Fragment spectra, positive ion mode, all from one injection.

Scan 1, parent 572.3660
[455.2853:72] [C22H39N4O6+]
[437.2768:82]
[375.1856:98] [C15H27N4O7+]
[368.2547:94]
[357.1773:152] [C17H27NO7+•]
[354.2374:120] [C18H32N3O4+]
[339.1655:75] [C15H23N4O5+]
[329.1531:56]
[300.2377:57]
[299.2337:211] [C19H29N3+•]
[288.1556:126]
[285.2180:63]
[274.1406:58]
[272.2386:147]
[271.2383:999]
[270.1464:209]
[267.2051:54] [C15H27N2O2+]
[256.1286:148] [C11H18N3O4+]
[255.1188:55] [C8H19N2O7+]
[253.2292:88]
[228.1365:70] [C15H18NO+]
[226.2163:70] [C14H28NO+]
[209.0782:52]
[201.1222:119] [C9H17N2O3+]
[187.1084:82]
[183.1114:122] [C9H15N2O2+]
[181.0810:65] [C5H13N2O5+]
[175.0720:190]
[171.1938:147]
[170.1895:839] [C11H24N+]
[159.1119:186] [C7H15N2O2+]
[157.0613:61]
[147.0738:127]
[137.0571:74]
[123.0423:114]
[72.0795:58] [C4H10N+]
-> Likely formula C27H49N5O8 ([M+H]+, ion C27H50N5O8+). tR 253 s.

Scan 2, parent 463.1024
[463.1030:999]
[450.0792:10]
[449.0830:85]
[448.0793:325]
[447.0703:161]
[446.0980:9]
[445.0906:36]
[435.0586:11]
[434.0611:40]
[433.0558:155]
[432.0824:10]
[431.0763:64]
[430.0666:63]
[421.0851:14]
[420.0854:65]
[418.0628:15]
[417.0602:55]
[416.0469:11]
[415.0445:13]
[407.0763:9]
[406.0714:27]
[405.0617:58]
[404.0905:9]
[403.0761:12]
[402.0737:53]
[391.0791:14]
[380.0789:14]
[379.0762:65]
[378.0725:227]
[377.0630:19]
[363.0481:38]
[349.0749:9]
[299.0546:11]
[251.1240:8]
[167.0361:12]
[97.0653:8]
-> Precursor loses H2O to 445.0906, CH4O to 431.0763, C2H6O to 417.0602. Ranked ion formulas (unconfirmed): C20H24NaO9S+ (score 0.52, explains 95%). The first would be C20H24O9S as [M+Na]+. If C20H24NaO9S+: main product ions: 447.0703 C19H20NaO9S+, 445.0906 C20H22NaO8S+, 433.0558 C18H18NaO9S+, 431.0763 C19H20NaO8S+, 417.0602 C18H18NaO8S+, 363.0481 C15H16NaO7S+. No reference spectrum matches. tR 238 s.

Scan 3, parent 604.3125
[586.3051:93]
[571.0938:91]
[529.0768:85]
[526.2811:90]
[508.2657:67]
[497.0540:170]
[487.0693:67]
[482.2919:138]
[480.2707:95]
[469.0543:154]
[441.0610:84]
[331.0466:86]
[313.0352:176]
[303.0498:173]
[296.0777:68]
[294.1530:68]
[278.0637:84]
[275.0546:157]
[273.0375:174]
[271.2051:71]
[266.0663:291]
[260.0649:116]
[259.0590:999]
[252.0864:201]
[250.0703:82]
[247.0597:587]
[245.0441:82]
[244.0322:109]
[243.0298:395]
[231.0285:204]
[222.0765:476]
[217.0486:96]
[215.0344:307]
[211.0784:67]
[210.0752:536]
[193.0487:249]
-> Formula: undetermined. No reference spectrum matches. tR 253 s.

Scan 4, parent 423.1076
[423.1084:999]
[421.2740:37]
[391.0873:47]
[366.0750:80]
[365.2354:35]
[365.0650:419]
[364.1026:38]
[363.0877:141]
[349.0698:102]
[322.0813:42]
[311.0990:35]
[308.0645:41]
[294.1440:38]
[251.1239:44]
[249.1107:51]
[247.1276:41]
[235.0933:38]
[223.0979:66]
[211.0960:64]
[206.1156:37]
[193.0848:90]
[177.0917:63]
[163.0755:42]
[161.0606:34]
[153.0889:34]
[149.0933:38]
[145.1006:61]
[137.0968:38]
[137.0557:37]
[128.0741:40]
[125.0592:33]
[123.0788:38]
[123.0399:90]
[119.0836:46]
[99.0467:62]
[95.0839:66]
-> Small ions: 145.1006 C11H13+, 125.0592 C7H9O2+. Formula: undetermined. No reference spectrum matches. tR 245 s.

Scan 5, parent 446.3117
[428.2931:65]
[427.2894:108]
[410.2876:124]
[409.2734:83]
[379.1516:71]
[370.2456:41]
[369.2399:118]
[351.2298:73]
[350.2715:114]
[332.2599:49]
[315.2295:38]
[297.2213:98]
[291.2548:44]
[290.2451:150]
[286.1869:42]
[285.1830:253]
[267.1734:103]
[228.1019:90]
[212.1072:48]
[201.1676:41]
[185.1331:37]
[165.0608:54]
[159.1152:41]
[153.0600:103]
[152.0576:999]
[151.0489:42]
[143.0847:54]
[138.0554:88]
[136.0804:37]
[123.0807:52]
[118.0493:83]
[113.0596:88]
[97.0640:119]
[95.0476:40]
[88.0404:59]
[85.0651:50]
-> Ion formula probably C23H44NO7+. This scan alone may not settle the call. Some main peaks are unassigned, so the spectrum may be mixed. tR 241 s.

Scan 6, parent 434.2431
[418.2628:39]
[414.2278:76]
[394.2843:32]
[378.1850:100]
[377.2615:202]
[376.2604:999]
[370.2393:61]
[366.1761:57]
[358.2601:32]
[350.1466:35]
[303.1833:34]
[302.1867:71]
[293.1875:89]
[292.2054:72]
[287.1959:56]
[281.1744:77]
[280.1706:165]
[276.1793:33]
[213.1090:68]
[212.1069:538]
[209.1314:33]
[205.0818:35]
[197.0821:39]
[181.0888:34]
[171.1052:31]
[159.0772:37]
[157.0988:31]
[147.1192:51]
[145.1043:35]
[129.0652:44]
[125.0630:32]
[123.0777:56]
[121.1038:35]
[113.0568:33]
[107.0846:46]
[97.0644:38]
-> Ion formula probably C26H32N3O3+. Some main peaks are unassigned, so the spectrum may be mixed. tR 265 s.

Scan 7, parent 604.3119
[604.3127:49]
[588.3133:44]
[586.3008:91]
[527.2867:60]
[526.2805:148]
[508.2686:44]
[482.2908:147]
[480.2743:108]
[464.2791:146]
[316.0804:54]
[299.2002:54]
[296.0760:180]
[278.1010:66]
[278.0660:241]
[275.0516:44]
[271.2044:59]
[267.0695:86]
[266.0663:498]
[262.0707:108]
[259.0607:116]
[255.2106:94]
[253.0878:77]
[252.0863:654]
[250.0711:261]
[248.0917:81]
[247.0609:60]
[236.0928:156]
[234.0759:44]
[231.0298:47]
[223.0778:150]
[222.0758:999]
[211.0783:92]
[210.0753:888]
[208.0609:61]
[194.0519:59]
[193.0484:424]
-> Ranked ion formulas (unconfirmed): C27H51NNaO10S+ (score 0.47, explains 100%). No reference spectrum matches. tR 257 s.

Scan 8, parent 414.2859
[336.2540:208]
[319.2437:134]
[318.2432:450]
[301.2183:210]
[300.2322:210] [C20H30NO+]
[292.2644:598]
[290.2486:587]
[275.2403:142]
[274.2530:489] [C19H32N+]
[272.2367:357] [C19H30N+]
[262.2248:196]
[261.2212:999] [C18H29O+]
[257.2260:463] [C19H29+]
[255.2119:189]
[173.1315:160] [C13H17+]
[161.1308:115] [C12H17+]
[159.1159:256] [C12H15+]
[157.0997:121] [C12H13+]
[150.0546:200] [C8H8NO2+]
[149.1317:142] [C11H17+]
[147.1154:136] [C11H15+]
[145.0997:180] [C11H13+]
[138.0541:167] [C7H8NO2+]
[135.1163:274] [C10H15+]
[133.1003:207] [C10H13+]
[131.0847:220] [C10H11+]
[128.0340:317] [C5H6NO3+]
[124.0387:331] [C6H6NO2+]
[121.1003:249] [C9H13+]
[119.0843:157] [C9H11+]
[109.0992:157]
[107.0852:139] [C8H11+]
[100.0389:205] [C4H6NO2+]
[95.0854:239] [C7H11+]
[93.0695:146] [C7H9+]
[81.0696:170] [C6H9+]
-> Likely formula C22H39NO6 ([M+H]+, ion C22H40NO6+). tR 262 s.

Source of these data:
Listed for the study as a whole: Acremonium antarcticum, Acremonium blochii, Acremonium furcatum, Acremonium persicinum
MS platform: impact HD
Preparation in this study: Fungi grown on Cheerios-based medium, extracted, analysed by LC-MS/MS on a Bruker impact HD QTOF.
Medium: Cheerios-based medium
Method: LC-MS/MS, Bruker impact HD
Project: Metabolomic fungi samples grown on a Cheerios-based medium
